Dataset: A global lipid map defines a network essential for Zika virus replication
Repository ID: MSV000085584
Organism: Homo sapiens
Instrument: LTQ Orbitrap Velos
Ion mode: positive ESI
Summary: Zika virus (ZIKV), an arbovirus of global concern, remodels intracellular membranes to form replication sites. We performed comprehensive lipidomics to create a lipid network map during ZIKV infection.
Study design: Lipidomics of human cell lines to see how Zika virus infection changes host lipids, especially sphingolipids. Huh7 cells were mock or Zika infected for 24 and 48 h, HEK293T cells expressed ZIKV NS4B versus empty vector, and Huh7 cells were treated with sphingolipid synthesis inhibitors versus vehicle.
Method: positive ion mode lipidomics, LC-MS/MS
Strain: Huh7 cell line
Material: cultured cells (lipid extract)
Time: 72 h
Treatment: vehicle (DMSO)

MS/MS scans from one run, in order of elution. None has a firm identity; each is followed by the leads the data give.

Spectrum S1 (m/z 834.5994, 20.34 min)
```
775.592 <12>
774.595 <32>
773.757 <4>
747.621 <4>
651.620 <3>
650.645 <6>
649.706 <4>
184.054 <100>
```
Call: Ion formula probably C48H85NO8P+. This scan alone may not settle the call. Much of the strong signal is not assigned to this ion.

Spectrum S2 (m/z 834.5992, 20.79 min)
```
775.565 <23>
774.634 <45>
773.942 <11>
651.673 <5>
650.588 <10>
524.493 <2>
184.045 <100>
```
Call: Ion formula probably C48H85NO8P+. This scan alone may not settle the call.

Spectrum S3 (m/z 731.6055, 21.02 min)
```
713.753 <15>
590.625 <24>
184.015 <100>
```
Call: Ion formula probably C41H84N2O6P+. This scan alone may not settle the call.

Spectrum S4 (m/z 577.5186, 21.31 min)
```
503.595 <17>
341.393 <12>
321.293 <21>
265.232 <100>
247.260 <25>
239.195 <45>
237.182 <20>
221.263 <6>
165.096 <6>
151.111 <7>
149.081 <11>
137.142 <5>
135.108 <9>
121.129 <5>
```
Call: Composition C37H69O4+; not identified further. This scan alone may not settle the call. Much of the strong signal is not assigned to this ion.

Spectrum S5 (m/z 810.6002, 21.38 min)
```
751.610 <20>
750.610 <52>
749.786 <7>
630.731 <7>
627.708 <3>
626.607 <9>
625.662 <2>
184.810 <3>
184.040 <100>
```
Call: Likely formula C46H84NO8P ([M+H]+, ion C46H85NO8P+). Class: Glycerophospholipids. Estimated probability 0.89.
Peak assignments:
- 184.040 C11H6NO2+
- 626.607 C39H80NO4+

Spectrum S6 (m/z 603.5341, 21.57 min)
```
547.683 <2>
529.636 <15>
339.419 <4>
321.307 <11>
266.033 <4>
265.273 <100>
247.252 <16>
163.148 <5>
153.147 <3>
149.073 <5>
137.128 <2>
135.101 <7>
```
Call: Composition C39H71O4+; not identified further. This scan alone may not settle the call. Much of the strong signal is not assigned to this ion.

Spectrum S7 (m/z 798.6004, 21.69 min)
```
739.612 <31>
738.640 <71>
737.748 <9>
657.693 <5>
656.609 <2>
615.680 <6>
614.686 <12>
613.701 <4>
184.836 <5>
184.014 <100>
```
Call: Ion formula probably C45H85NO8P+. This scan alone may not settle the call.

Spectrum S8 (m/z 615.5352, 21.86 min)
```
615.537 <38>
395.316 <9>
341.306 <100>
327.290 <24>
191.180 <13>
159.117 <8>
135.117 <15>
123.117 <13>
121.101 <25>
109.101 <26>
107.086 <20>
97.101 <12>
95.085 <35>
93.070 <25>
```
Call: Ion formula probably C40H71O4+. Class: Glycerolipids. Estimated probability 0.87.
Peak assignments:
- 93.070 C7H9+
- 95.085 C7H11+
- 97.101 C7H13+
- 107.086 C8H11+
- 109.101 C8H13+
- 121.101 C9H13+
- 123.117 C9H15+
- 135.117 C10H15+
- 159.117 C12H15+
- 191.180 C14H23+
- 327.290 C20H39O3+
- 341.306 C21H41O3+
- 395.316 C24H43O4+
- 615.537 precursor

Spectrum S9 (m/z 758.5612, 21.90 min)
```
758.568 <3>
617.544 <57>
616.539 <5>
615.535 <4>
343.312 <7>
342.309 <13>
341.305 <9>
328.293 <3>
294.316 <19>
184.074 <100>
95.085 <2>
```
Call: Ion formula probably C42H79NO8P+. The selected precursor is its M+2 isotope peak. Estimated probability 0.61.

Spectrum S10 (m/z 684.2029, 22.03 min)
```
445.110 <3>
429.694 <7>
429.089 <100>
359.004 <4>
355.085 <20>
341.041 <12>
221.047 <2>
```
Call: Reads as siloxane background ion. This scan alone may not settle the call. Estimated probability 0.93.

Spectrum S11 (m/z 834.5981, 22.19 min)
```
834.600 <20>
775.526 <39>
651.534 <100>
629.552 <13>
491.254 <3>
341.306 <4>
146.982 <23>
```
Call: Ion formula probably C46H86NNaO8P+. Class: Glycerophospholipids. Estimated probability 0.59.
Peak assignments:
- 146.982 C2H5NaO4P+
- 341.306 C21H41O3+
- 629.552 C41H73O4+
- 775.526 C43H77NaO8P+ (loss of C3H9N)
- 834.600 precursor

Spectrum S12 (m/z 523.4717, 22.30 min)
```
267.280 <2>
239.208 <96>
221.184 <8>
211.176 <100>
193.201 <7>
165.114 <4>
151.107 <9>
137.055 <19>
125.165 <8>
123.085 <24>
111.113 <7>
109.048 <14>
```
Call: Composition C33H63O4+; not identified further. This scan alone may not settle the call. Much of the strong signal is not assigned to this ion.

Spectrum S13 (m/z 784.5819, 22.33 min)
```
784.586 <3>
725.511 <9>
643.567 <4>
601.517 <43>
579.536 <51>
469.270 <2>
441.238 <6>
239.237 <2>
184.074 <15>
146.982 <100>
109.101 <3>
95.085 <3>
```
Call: Ion formula probably C42H84NNaO8P+. Class: Glycerophospholipids. Estimated probability 0.63.
Peak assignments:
- 146.982 C2H5NaO4P+
- 441.238 C21H39NaO6P+
- 579.536 C37H71O4+
- 725.511 C39H75NaO8P+ (loss of C3H9N)
- 784.586 precursor

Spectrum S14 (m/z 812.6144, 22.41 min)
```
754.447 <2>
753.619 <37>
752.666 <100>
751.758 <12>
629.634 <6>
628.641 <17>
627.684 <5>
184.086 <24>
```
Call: Ion formula probably C46H87NO8P+. This scan alone may not settle the call. Much of the strong signal is not assigned to this ion.

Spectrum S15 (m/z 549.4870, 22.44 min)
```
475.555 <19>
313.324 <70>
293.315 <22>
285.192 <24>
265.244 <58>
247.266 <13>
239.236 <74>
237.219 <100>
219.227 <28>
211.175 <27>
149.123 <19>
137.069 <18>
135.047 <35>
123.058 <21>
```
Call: Composition C35H65O4+; not identified further. This scan alone may not settle the call. Much of the strong signal is not assigned to this ion.
